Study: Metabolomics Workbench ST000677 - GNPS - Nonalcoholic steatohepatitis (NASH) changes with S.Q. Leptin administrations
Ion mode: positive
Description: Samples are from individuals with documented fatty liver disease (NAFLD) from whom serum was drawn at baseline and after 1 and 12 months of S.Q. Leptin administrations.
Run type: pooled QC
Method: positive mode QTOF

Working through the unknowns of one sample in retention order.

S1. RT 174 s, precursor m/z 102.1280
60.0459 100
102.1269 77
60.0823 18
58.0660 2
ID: Tentative composition C6H16N+.

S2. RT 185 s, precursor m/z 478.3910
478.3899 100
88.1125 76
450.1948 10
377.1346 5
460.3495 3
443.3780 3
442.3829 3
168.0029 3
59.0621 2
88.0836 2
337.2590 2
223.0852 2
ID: The ion is C29H52NO4+. This scan alone may not settle the call. Confidence 0.92.
Annotated peaks: 478.3899 precursor; 88.1125 C5H14N+

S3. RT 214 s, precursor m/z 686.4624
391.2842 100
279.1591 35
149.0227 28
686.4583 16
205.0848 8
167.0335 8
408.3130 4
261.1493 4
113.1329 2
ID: Tentative composition C40H64NO8+. This ion alone may not settle the call. Confidence 0.70.
Annotated peaks: 686.4583 precursor; 408.3130 C24H42NO4+; 391.2842 C24H39O4+; 279.1591 C16H23O4+; 205.0848 C12H13O3+; 167.0335 C8H7O4+; 149.0227 C8H5O3+

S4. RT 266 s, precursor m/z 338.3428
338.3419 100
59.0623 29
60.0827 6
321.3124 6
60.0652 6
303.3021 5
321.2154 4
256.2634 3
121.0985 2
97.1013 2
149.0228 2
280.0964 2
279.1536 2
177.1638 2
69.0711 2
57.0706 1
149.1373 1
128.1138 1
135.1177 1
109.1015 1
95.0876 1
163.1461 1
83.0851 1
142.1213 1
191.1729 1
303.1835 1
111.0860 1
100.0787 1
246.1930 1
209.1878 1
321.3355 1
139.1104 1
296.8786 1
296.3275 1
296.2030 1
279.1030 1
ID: The ion is C22H44NO+. This scan alone may not settle the call.

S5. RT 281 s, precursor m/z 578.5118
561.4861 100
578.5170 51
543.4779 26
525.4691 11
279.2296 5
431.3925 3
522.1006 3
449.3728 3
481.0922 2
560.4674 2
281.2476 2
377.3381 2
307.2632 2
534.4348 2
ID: C36H68NO4+; most likely C36H64O4 as [M+NH4]+. No structure assigned. Class: Fatty Acyls. Confidence 0.85.
Annotated peaks: 578.5170 precursor; 561.4861 C36H65O4+ (loss of NH3); 543.4779 C36H63O3+ (loss of H2O + NH3); 525.4691 C36H61O2+ (loss of 2 H2O + NH3)
Ranked candidates for C36H64O4 [M+NH4]+: CCCCCCC1C=CC(CCCCCCCC(=O)O)C(C=CCCCCCCCC(=O)O)C1CCCCCC, p=30%; CCCCCC=CCC1C(CCCCCC)C=CC(CCCCCCCC(=O)O)C1CCCCCCCC(=O)O, p=13%; CCCCCC1C=CC(CCCCCCCCC(=O)O)C(C=CCCCCCCCCC(=O)O)C1CCCCC, p=9%; none of these, p=48%

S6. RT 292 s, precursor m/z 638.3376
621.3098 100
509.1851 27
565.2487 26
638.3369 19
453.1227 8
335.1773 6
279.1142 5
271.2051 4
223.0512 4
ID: Tentative composition C33H54NO7P2+. Confidence 0.59.
Annotated peaks: 638.3369 precursor; 621.3098 C33H51O7P2+ (loss of NH3); 565.2487 C29H43O7P2+ (loss of C4H11N); 509.1851 C25H35O7P2+ (loss of C8H19N); 453.1227 C21H27O7P2+ (loss of C12H27N); 335.1773 C19H28O3P+; 279.1142 C15H20O3P+
Ranked candidates for C33H50O7P2 [M+NH4]+: CC(C)(C)c1ccc(OP2OCC3(CO2)COP(=O)(Oc2ccc(C(C)(C)C)cc2C(C)(C)C)OC3)c(C(C)(C)C)c1, p=39%; none of these, p=61%

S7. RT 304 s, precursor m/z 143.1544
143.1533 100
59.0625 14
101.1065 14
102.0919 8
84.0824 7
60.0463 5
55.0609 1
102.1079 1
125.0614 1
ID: Tentative composition C8H19N2+. This ion alone may not settle the call.

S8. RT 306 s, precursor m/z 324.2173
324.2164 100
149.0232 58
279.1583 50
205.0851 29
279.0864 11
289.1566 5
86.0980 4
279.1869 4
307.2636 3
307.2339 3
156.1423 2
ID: Tentative composition C18H30NO4+. This spectrum alone may not be enough to confirm it. Confidence 0.79.
Annotated peaks: 324.2164 precursor; 279.1583 C16H23O4+ (loss of C2H7N); 149.0232 C8H5O3+ (loss of C10H25NO)
Ranked candidates for C18H26O4 [M+NH4]+: Dipentyl phthalate, CCCCCOC(=O)c1ccccc1C(=O)OCCCCC, p=28%; none of these, p=72%
